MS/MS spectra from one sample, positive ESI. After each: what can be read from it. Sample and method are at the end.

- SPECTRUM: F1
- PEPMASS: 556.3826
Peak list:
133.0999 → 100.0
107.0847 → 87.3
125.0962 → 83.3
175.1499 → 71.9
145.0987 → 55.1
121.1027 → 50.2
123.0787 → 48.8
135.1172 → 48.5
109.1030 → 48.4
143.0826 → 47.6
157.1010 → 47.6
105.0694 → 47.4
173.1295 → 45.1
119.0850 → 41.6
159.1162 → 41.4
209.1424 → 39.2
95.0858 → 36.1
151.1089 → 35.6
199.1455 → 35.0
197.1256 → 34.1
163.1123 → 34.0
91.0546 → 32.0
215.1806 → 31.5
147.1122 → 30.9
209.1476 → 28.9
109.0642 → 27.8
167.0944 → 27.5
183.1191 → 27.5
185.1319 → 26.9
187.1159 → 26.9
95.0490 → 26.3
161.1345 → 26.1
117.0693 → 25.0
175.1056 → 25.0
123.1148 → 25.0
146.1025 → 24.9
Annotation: Ion formula probably C30H54NO8+. A better scan would help confirm this. It comes off at 171 s.

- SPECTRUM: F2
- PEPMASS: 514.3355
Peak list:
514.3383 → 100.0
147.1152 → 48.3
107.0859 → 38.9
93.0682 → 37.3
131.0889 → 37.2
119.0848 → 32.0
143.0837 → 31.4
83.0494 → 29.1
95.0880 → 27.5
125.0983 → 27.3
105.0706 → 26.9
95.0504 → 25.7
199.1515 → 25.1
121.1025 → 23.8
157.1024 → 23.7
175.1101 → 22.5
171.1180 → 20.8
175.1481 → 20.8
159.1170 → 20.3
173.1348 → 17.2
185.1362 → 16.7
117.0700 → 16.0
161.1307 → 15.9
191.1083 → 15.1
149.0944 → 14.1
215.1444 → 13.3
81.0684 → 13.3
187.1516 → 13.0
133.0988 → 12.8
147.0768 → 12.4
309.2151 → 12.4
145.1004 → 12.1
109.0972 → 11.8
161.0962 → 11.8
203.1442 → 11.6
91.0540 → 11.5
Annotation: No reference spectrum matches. No formula scored well. Fragments with one fitting formula: 145.1004 C11H13+, 119.0848 C9H11+, 117.0700 C9H9+, 91.0540 C7H7+, 83.0494 C5H7O+. Possible markers: 91.0540 (benzyl or tropylium). It comes off at 197 s.

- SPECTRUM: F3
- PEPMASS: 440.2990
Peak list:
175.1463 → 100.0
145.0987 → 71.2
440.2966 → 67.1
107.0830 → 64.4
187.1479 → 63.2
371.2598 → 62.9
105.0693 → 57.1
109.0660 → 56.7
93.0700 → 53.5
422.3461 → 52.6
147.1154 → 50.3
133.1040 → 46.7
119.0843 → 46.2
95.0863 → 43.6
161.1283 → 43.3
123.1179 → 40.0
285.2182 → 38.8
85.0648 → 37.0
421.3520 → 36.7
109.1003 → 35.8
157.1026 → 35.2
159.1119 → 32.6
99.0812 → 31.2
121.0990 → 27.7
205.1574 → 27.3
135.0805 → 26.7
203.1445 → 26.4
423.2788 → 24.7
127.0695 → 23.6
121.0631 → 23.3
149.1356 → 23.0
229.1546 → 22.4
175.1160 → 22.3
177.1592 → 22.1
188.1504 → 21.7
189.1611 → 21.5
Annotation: Ion formula probably C24H42NO6+. It comes off at 205 s.

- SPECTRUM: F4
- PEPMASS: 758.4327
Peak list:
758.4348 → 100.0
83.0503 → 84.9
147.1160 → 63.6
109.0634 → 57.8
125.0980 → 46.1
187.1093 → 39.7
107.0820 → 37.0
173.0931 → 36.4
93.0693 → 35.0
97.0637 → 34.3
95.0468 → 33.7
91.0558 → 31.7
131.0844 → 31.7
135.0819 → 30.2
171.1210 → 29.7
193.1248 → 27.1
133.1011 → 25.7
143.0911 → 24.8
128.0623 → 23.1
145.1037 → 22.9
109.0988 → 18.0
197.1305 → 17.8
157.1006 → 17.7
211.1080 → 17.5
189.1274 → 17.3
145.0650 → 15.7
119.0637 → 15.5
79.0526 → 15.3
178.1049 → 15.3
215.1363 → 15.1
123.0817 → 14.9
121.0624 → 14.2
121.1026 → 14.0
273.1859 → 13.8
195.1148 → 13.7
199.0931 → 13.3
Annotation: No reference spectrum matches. No formula scored well. Fragments with one fitting formula: 157.1006 C12H13+, 147.1160 C11H15+, 131.0844 C10H11+, 93.0693 C7H9+. It comes off at 168 s.

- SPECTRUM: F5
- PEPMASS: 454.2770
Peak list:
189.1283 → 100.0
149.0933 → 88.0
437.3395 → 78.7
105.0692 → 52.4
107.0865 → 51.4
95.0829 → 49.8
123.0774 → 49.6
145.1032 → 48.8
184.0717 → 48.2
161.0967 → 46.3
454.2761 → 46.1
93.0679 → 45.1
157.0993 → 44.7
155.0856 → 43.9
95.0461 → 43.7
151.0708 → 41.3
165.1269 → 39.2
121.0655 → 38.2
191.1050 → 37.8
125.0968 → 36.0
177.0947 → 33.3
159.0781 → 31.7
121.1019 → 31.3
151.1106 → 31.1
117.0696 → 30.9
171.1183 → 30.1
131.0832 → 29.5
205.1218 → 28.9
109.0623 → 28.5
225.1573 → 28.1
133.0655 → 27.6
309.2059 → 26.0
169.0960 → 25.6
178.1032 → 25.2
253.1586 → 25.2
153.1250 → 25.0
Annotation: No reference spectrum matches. No formula scored well. Fragments with one fitting formula: 165.1269 C11H17O+, 117.0696 C9H9+, 105.0692 C8H9+. It comes off at 166 s.

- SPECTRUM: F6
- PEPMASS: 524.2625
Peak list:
124.0389 → 100.0 [C6H6NO2+]
295.1689 → 20.6 [C20H23O2+]
524.2632 → 18.2 [C30H38NO7+ precursor]
473.3503 → 15.6
313.1783 → 14.5 [C20H25O3+]
489.3591 → 13.7
471.3483 → 13.5
277.1587 → 12.4
436.2128 → 11.7
506.2484 → 8.7
507.3692 → 8.4
121.0991 → 7.0
175.1485 → 6.8
173.1338 → 6.7
83.0501 → 6.6
383.2252 → 5.5
189.1294 → 5.2
207.1408 → 5.1
267.1740 → 5.1 [C19H23O+]
93.0703 → 5.1 [C7H9+]
125.0385 → 4.9
455.3487 → 4.5
453.3275 → 4.4
177.0896 → 4.2 [C11H13O2+]
109.1003 → 4.1 [C8H13+]
135.1151 → 4.0
239.1300 → 4.0
Annotation: C30H38NO7+; most likely C30H37NO7 as [M+H]+. No structure assigned. Confidence 0.71. It comes off at 184 s.
Ranked candidates for C30H37NO7 [M+H]+: CC1=CCCC2C1(C)C(OC(=O)c1cccnc1)C(OC(=O)C(C)C)C(C)(O)C2(C)C=CC1=CC(=O)OC1, p=0.13; C=C1C(OC(=O)c2cccnc2)CCC2(C)CC(OC(C)=O)C3=C(C)C(=O)CC(C(OC(C)=O)C12)C3(C)C, p=0.05; other, p=0.82

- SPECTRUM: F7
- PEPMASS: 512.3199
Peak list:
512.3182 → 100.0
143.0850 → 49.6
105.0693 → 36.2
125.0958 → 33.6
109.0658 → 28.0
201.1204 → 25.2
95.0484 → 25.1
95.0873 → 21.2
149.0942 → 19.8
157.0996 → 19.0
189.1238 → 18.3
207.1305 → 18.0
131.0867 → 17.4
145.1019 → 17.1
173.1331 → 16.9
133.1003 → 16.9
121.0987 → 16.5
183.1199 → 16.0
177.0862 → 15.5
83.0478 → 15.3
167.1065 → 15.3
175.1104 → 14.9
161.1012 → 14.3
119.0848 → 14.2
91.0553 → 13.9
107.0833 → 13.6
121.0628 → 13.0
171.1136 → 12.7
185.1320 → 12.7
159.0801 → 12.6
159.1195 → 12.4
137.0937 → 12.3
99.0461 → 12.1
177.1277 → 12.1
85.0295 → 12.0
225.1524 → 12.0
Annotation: Ion formula probably C27H46NO8+. It comes off at 207 s.

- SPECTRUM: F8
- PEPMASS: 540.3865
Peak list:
125.0962 → 100.0 [C8H13O+]
109.1009 → 81.9 [C8H13+]
133.1011 → 66.1
175.1478 → 58.1 [C13H19+]
157.0996 → 57.7 [C12H13+]
151.0754 → 56.2 [C9H11O2+]
119.0831 → 54.2
95.0485 → 48.7 [C6H7O+]
105.0698 → 41.6 [C8H9+]
187.1485 → 38.2
131.0829 → 37.8
137.0938 → 36.7
145.1014 → 36.7
95.0840 → 36.5 [C7H11+]
107.0839 → 36.1
159.1158 → 35.9 [C12H15+]
121.0983 → 35.0
149.1000 → 34.4
191.1079 → 34.2
505.3564 → 33.8
175.1145 → 32.4
215.1784 → 31.7 [C16H23+]
147.1143 → 30.5
205.1586 → 30.3
147.0821 → 29.9
123.0788 → 28.2 [C8H11O+]
229.1237 → 27.1
153.0900 → 26.7 [C9H13O2+]
185.1307 → 26.3 [C14H17+]
221.1245 → 25.1
109.0667 → 24.9
225.1329 → 24.7 [C9H21O6+]
81.0709 → 24.1
191.1392 → 24.1
83.0515 → 23.9
161.1304 → 23.8
Annotation: The ion is C30H54NO7+. A better scan would help confirm this. Confidence 0.92. It comes off at 174 s.

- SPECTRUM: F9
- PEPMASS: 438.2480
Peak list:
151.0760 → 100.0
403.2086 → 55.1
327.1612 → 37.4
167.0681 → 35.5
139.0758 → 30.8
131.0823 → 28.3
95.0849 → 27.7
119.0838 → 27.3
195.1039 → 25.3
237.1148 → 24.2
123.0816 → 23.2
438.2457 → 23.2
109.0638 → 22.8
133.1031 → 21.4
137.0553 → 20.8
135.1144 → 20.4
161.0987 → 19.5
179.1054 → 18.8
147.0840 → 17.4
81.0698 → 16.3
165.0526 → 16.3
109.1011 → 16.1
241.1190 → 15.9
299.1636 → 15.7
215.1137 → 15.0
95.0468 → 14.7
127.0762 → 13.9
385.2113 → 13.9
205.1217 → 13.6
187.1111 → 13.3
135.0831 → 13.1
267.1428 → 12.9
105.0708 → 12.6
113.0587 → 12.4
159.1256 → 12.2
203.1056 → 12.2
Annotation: Ion formula probably C23H36NO7+. It comes off at 175 s.

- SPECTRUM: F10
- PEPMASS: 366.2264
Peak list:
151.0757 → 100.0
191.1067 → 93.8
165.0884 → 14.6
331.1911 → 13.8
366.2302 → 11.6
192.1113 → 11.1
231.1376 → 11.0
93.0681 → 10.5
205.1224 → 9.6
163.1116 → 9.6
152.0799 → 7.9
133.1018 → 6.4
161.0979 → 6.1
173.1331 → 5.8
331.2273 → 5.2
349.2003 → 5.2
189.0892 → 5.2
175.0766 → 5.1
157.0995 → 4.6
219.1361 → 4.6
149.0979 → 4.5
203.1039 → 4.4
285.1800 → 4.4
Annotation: The ion is C20H32NO5+. A better scan would help confirm this. It comes off at 189 s.

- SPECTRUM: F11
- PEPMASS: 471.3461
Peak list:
165.1262 → 100.0 [C11H17O+]
471.3407 → 19.8 [C30H47O4+ precursor]
107.0851 → 16.0 [C8H11+]
453.3241 → 9.5
166.1301 → 7.0
109.0659 → 6.7
147.1143 → 6.2
435.3205 → 4.7
221.1486 → 4.3
109.0996 → 4.2 [C8H13+]
454.3413 → 4.1
Annotation: C30H47O4+; most likely C30H46O4 as [M+H]+. No structure assigned. Confidence 0.78. It comes off at 166 s.

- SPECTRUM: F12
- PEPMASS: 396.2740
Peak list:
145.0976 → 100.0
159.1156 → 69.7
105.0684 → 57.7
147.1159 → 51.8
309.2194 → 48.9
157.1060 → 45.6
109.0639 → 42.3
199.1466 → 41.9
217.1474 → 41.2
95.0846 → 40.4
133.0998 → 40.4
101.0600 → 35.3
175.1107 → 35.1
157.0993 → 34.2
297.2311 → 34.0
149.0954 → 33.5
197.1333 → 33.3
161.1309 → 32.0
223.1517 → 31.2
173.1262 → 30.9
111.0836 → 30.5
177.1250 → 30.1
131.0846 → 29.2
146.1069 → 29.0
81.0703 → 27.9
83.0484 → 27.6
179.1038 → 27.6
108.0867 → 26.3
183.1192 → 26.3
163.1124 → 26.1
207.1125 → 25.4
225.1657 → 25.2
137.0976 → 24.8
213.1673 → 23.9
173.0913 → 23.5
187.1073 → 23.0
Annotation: Ion formula probably C22H38NO5+. It comes off at 209 s.

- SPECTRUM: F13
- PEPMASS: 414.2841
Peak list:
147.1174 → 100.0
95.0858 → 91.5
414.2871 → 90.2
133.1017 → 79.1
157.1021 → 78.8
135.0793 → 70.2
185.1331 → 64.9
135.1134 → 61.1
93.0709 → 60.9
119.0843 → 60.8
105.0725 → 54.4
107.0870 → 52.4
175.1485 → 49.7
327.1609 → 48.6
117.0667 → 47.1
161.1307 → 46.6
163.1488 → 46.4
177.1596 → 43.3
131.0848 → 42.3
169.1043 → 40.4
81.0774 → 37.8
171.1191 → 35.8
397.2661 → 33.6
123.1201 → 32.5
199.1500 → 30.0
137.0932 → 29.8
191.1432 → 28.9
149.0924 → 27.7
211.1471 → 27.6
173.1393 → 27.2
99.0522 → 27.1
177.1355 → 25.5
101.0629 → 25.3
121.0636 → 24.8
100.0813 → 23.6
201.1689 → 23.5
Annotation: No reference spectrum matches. No formula scored well. Fragments with one fitting formula: 131.0848 C10H11+, 119.0843 C9H11+. It comes off at 165 s.

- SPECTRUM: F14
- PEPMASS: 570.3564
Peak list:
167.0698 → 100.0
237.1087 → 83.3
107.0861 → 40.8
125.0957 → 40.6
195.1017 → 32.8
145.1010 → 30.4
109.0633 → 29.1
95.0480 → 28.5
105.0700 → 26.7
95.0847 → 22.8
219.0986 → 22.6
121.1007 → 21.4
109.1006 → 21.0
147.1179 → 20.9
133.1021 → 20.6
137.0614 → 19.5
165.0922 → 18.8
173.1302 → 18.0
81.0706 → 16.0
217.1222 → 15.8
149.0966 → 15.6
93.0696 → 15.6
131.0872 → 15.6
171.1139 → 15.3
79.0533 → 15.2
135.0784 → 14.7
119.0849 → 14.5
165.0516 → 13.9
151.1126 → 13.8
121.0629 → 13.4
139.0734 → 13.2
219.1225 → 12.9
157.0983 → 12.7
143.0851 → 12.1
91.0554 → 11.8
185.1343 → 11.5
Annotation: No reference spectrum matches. No formula scored well. Fragments with one fitting formula: 167.0698 C9H11O3+, 145.1010 C11H13+, 143.0851 C11H11+, 125.0957 C8H13O+, 119.0849 C9H11+, 109.1006 C8H13+, 105.0700 C8H9+, 95.0847 C7H11+, 93.0696 C7H9+, 79.0533 C6H7+. It comes off at 169 s.

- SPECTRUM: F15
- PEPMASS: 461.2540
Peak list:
295.1687 → 100.0 [C20H23O2+]
313.1776 → 80.3 [C20H25O3+]
401.2311 → 46.6 [C24H33O5+]
296.1705 → 23.9
277.1574 → 23.7
184.0751 → 21.4
267.1706 → 15.3
383.2151 → 13.9
229.1400 → 12.3
93.0686 → 11.1 [C7H9+]
157.0991 → 10.3
121.1003 → 8.7
107.0841 → 8.1 [C8H11+]
117.0685 → 8.0 [C9H9+]
314.1808 → 7.9
365.2124 → 7.6
183.1127 → 7.5
225.1327 → 7.4 [C9H21O6+]
149.0925 → 7.0
402.2248 → 6.8
183.1059 → 6.6
187.1101 → 6.5 [C13H15O+]
253.1655 → 6.4
461.2498 → 6.3 [C26H37O7+ precursor]
355.1866 → 6.1
189.0864 → 5.9
285.1865 → 5.9
161.0970 → 5.9
85.0316 → 5.8
173.0954 → 5.7 [C12H13O+]
143.0847 → 5.6 [C11H11+]
247.1346 → 5.5
167.0829 → 5.4
209.1039 → 5.3
230.1363 → 5.1
197.1346 → 5.0
Annotation: Ion formula probably C26H37O7+. Confidence 0.78. It comes off at 181 s.

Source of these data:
Organism or sample type: Euphorbia amygdaloides
Mass spectrometer: Maxis II q-TOF
Preparation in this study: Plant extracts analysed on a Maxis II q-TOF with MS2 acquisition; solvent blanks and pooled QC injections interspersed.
Title: Various plant parts
Accession: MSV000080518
